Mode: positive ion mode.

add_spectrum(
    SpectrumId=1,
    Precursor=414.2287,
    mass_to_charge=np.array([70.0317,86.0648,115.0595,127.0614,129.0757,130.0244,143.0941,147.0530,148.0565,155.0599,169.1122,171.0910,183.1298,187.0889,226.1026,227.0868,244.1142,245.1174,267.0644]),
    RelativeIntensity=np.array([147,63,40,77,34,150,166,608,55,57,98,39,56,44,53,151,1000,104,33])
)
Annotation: Probably not a sample metabolite as such: magnesium adduct ion, MgC18H36N3O4S+. Observed at 85 s.

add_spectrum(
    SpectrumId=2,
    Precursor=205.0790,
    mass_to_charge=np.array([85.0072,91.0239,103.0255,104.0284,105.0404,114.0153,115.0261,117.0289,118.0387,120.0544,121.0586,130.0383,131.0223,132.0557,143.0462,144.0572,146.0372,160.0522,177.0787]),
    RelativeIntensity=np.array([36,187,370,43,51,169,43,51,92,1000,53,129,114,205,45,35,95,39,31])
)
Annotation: Mass differences fit C3H9NO2 to 114.0153. No formula scored well. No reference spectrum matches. Observed at 89 s.

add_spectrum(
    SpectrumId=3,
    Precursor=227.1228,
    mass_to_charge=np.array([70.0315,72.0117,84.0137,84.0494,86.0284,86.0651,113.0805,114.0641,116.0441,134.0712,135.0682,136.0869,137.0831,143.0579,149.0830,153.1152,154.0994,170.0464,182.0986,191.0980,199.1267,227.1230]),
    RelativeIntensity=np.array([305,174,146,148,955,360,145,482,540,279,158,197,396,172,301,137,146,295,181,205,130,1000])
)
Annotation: Possibly a dimer of the ion at 114.0641. Mass differences fit CO to 199.1267. No formula scored well. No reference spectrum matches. Observed at 83 s.

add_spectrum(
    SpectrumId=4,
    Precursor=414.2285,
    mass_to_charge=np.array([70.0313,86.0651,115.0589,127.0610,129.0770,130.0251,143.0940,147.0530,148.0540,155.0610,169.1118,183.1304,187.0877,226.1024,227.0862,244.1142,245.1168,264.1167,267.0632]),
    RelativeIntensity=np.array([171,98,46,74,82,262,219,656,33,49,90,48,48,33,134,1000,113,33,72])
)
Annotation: Probably not a sample metabolite as such: magnesium adduct ion, MgC18H36N3O4S+. Observed at 84 s.

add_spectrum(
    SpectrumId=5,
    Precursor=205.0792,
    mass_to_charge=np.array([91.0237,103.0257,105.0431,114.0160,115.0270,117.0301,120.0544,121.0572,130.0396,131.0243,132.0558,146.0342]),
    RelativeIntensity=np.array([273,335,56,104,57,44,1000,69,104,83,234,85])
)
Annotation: Mass differences fit C3H9NO2 to 114.0160. No formula scored well. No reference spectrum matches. Observed at 92 s.

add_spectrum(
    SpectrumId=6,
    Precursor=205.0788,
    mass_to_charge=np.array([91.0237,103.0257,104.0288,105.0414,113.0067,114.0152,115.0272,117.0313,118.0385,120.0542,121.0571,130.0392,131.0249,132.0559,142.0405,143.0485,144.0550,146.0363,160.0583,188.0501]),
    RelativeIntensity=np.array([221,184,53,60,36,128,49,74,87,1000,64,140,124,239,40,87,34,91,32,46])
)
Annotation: Mass differences fit C3H9NO2 to 114.0152. No formula scored well. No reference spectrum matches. Observed at 88 s.

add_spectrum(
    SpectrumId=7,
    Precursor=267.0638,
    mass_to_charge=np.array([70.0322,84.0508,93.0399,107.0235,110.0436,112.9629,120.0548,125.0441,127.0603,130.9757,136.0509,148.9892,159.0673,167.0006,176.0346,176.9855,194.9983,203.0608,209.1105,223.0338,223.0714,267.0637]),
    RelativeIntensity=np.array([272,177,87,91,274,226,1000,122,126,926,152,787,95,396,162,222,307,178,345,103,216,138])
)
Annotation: Small ions: 107.0235 C5H3N2O+. No formula scored well. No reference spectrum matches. Observed at 91 s.

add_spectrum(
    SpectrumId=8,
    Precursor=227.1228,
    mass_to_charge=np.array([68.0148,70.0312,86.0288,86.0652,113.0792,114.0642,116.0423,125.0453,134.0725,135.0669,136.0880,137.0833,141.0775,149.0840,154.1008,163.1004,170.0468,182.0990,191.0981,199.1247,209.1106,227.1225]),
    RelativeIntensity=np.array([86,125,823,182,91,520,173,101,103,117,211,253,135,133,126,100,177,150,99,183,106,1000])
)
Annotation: Possibly a dimer of the ion at 114.0642. Mass differences fit H2O to 209.1106. No formula scored well. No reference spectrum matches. Observed at 86 s.

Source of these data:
Source: Micrococcus sp.
Mass spectrometer: impact HD
Extract: SPE HLB, 100% MeOH elution
Medium: TSB
Material: culture extract of skin isolate
Setting: human skin isolate
Dataset: Human Skin Microbiome Isolates
Tags: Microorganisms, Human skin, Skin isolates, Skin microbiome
